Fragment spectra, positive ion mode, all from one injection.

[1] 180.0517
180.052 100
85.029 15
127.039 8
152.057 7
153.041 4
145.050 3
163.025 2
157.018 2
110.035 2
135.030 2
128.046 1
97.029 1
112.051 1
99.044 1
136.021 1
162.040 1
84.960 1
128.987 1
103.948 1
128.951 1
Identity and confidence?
Mass differences fit NH3 to 163.025, HCN to 153.041, CO to 152.057, CH3NO to 135.030. Fragments with one fitting formula: 135.030 C5H3N4O+, 127.039 C6H7O3+, 112.051 C4H6N3O+, 110.035 C4H4N3O+. Observed at 40 s.

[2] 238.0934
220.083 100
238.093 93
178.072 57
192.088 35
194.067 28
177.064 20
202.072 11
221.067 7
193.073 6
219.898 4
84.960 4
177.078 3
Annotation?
[M+H]+ of C9H11N5O3; best candidate, uncertain: Biopterin, CC(O)C(O)c1cnc2[nH]c(=N)nc(O)c2n1. Likely class: Pteridines and derivatives. Observed at 49 s.
Annotated peaks: 177.064 = C7H7N5O+•; 178.072 = C7H8N5O+ loss of C2H4O2; 192.088 = C8H10N5O+ loss of CH2O2; 193.073 = C8H9N4O2+ loss of CH3NO; 194.067 = C7H8N5O2+ loss of C2H4O; 202.072 = C9H8N5O+ loss of 2 H2O; 220.083 = C9H10N5O2+ loss of H2O; 221.067 = C9H9N4O3+ loss of NH3; 238.093 = C9H12N5O3+ (precursor)
Candidates for C9H11N5O3 [M+H]+, with the chance of each: Biopterin, CC(O)C(O)c1cnc2[nH]c(=N)nc(O)c2n1 0.63; 7-[(1R,2S)-1,2-dihydroxypropyl]-2-imino-4aH-pteridin-4-one, CC(O)C(O)C1=NC2=NC(=N)NC(=O)C2N=C1 0.15; not listed 0.22

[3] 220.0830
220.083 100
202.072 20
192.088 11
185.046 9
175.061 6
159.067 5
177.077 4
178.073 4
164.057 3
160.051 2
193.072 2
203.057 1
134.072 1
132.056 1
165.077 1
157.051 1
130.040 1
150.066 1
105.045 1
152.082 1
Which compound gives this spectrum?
Likely 2-amino-6-propanoyl-3H-pteridin-4-one, CCC(=O)c1cnc2nc(N)[nH]c(=O)c2n1 or a close isomer (C9H9N5O2, [M+H]+). Observed at 170 s.
Annotated peaks: 130.040 = C7H4N3+ loss of C2H6N2O2; 132.056 = C7H6N3+ loss of C2H4N2O2; 134.072 = C7H8N3+ loss of C2H2N2O2; 157.051 = C8H5N4+ loss of CH5NO2; 159.067 = C8H7N4+ loss of CH3NO2; 160.051 = C8H6N3O+ loss of CH4N2O; 164.057 = C6H6N5O+ loss of C3H4O; 165.077 = C7H9N4O+ loss of C2HNO; 175.061 = C8H7N4O+ loss of CH3NO; 177.077 = C8H9N4O+ loss of HNCO; 178.073 = C7H8N5O+ loss of C2H2O; 185.046 = C9H5N4O+ loss of H2O + NH3; 192.088 = C8H10N5O+ loss of CO; 193.072 = C8H9N4O2+ loss of HCN; 202.072 = C9H8N5O+ loss of H2O; 203.057 = C9H7N4O2+ loss of NH3; 220.083 = C9H10N5O2+ (precursor)
Candidates for C9H9N5O2 [M+H]+, with the chance of each: 2-amino-6-propanoyl-3H-pteridin-4-one, CCC(=O)c1cnc2nc(N)[nH]c(=O)c2n1 0.47; Nc1nc2n[nH]c(CC#CCO)c2c(=O)[nH]1 0.07; not listed 0.46

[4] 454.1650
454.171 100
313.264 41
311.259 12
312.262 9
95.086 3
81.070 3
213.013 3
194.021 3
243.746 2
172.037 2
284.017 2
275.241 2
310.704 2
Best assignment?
Fragments with one fitting formula: 95.086 C7H11+, 81.070 C6H9+. Observed at 317 s.

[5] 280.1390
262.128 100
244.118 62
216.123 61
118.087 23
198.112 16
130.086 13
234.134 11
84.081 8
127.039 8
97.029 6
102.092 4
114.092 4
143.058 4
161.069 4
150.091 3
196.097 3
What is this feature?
C11H22NO7+; most likely C11H21NO7 as [M+H]+. No structure assigned. Observed at 47 s.
Annotated peaks: 84.081 = C5H10N+ loss of C6H12O7; 97.029 = C5H5O2+ loss of C6H17NO5; 102.092 = C5H12NO+ loss of C6H10O6; 114.092 = C6H12NO+ loss of C5H10O6; 118.087 = C5H12NO2+ loss of C6H10O5; 127.039 = C6H7O3+ loss of C5H15NO4; 130.086 = C6H12NO2+ loss of C5H10O5; 198.112 = C10H16NO3+ loss of CH6O4; 216.123 = C10H18NO4+ loss of CH2O2 + H2O; 234.134 = C10H20NO5+ loss of CH2O2; 244.118 = C11H18NO5+ loss of 2 H2O
Candidates for C11H21NO7 [M+H]+, with the chance of each: N-(1-Deoxy-1-fructosyl)valine, CC(C)C(NCC1(O)OC(CO)C(O)C1O)C(=O)O 0.15; CC(C)C(NCC(=O)C(O)C(O)C(O)CO)C(=O)O 0.08; N-(1-deoxy-fructopyranos-1-yl)-valine betaine, CC(C)C(NCC1(O)OCC(O)C(O)C1O)C(=O)O 0.07; not listed 0.70

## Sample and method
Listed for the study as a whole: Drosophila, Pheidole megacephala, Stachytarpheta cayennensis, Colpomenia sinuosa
Instrument: Q Exactive
Material: insect
Extract: methanol-water (4:1)
Method: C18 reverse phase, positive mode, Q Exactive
Latitude and longitude as deposited: 21.63 N, 158.04 W
Title: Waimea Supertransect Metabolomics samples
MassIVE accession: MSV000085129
